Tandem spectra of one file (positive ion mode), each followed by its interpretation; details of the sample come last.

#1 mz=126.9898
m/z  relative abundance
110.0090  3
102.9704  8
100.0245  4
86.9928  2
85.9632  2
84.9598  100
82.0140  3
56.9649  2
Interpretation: Likely inorganic or metal-containing ion. A better scan would help confirm this. Estimated probability 0.78. The spectrum may be mixed. Elutes at 0.7 min. Collision energy 30.

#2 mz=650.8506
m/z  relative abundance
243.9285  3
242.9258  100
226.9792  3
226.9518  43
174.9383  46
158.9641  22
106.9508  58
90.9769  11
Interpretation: Likely inorganic or metal-containing ion. Estimated probability 0.80. Elutes at 0.7 min. Collision energy 30.

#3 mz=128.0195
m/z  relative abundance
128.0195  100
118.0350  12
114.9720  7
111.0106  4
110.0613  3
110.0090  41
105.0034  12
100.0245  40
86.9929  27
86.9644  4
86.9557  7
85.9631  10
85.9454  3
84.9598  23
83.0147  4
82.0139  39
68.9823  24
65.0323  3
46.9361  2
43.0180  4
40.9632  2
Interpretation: Likely magnesium adduct ion: MgC3H6NO3+. Estimated probability 0.92. Elutes at 0.7 min. Collision energy 30.

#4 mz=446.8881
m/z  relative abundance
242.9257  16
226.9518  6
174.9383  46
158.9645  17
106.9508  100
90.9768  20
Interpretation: Likely inorganic or metal-containing ion. Estimated probability 0.80. Elutes at 0.7 min. Collision energy 30.

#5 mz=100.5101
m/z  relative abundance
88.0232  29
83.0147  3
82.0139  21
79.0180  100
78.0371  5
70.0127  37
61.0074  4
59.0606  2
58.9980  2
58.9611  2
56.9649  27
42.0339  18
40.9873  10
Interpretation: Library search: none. Formula: undetermined. The spectrum may be mixed. Elutes at 0.7 min. Collision energy 30.

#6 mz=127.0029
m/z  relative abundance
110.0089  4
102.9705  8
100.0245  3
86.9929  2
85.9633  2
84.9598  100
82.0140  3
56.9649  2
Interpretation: Likely inorganic or metal-containing ion. Estimated probability 0.80. The spectrum may be mixed. Elutes at 0.7 min. Collision energy 30.

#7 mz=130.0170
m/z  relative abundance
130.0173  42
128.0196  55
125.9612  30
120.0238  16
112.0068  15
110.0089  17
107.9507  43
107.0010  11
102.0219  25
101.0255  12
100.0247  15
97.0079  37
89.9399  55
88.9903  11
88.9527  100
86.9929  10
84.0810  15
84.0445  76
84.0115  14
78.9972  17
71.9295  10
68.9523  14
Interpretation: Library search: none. Formula: undetermined. Neutral losses: H2O to 112.0068, CO to 102.0219, CH2O2 to 84.0115. Elutes at 0.7 min. Collision energy 30.

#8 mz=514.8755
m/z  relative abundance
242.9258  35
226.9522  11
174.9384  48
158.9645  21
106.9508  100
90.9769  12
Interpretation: Likely inorganic or metal-containing ion. Estimated probability 0.80. Elutes at 0.7 min. Collision energy 30.

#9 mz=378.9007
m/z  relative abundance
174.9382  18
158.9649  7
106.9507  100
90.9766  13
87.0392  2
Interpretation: Likely inorganic or metal-containing ion. Estimated probability 0.80. Elutes at 0.7 min. Collision energy 30.

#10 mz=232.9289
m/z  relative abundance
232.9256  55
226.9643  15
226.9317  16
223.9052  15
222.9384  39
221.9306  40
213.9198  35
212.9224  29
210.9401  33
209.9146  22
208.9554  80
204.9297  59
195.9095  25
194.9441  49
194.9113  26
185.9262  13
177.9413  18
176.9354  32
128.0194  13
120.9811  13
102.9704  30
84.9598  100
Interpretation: Likely inorganic or metal-containing ion. Estimated probability 0.65. Elutes at 0.7 min. Collision energy 30.

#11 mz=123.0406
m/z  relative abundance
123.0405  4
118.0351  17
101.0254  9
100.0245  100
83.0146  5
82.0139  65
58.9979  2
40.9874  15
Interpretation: Likely magnesium adduct ion: MgC4H7N2O+. Estimated probability 0.75. Elutes at 0.7 min. Collision energy 30.

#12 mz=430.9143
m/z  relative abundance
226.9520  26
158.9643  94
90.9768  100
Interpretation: Likely salt cluster ion: C6H6O12Na7+. Estimated probability 0.84. Elutes at 0.7 min. Collision energy 30.

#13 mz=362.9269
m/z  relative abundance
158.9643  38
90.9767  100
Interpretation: Likely salt cluster ion: C5H5O10Na6+. Estimated probability 0.94. Elutes at 0.7 min. Collision energy 30.

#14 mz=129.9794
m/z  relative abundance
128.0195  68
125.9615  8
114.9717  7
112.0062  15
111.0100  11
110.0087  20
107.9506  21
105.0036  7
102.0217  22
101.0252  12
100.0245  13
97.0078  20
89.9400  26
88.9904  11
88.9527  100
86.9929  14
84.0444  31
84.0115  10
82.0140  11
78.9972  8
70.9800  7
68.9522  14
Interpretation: Likely nickel adduct ion: NiC3H6NO+. A better scan would help confirm this. Estimated probability 0.90. The spectrum may be mixed. Elutes at 0.7 min. Collision energy 30.

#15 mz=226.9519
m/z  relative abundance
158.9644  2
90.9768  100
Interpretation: Likely salt cluster ion: C3H3O6Na4+. Estimated probability 0.97. Elutes at 0.7 min. Collision energy 30.

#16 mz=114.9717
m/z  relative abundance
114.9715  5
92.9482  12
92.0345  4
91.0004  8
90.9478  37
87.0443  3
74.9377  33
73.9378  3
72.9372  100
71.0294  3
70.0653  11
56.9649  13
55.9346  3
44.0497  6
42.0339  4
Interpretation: Likely inorganic or metal-containing ion. Estimated probability 0.80. Elutes at 0.7 min. Collision energy 30.

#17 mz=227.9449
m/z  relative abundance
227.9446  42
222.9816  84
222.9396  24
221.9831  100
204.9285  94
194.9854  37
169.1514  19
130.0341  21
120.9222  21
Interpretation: Likely inorganic or metal-containing ion. Estimated probability 0.80. Elutes at 0.7 min. Collision energy 30.

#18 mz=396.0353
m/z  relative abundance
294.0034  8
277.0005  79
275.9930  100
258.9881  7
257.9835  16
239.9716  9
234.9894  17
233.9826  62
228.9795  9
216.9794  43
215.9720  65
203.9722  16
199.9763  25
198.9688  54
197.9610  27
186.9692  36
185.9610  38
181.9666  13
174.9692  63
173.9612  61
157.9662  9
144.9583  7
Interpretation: Likely inorganic or metal-containing ion. Estimated probability 0.80. Elutes at 0.8 min. Collision energy 30.

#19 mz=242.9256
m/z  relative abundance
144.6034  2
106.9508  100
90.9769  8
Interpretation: Likely salt cluster ion: C3H3O6Na3K+. A better scan would help confirm this. Estimated probability 0.95. Elutes at 0.7 min. Collision energy 30.

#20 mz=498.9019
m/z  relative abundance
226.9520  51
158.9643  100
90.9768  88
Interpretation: Likely salt cluster ion: C7H3O10F6Na6+. Estimated probability 0.96. Elutes at 0.7 min. Collision energy 30.

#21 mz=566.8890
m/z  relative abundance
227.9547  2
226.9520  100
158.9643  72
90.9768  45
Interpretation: Likely inorganic or metal-containing ion. Estimated probability 0.80. Elutes at 0.7 min. Collision energy 30.

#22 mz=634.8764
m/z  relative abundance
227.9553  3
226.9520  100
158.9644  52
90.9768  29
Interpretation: Likely inorganic or metal-containing ion. Estimated probability 0.80. Elutes at 0.7 min. Collision energy 30.

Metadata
MS platform: Thermo Orbitrap Exploris 120
Material: sterilized milk culture
Group: psychrophile
Strain: isolate B61
Treatment: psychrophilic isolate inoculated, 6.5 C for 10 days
Method: positive ion mode
This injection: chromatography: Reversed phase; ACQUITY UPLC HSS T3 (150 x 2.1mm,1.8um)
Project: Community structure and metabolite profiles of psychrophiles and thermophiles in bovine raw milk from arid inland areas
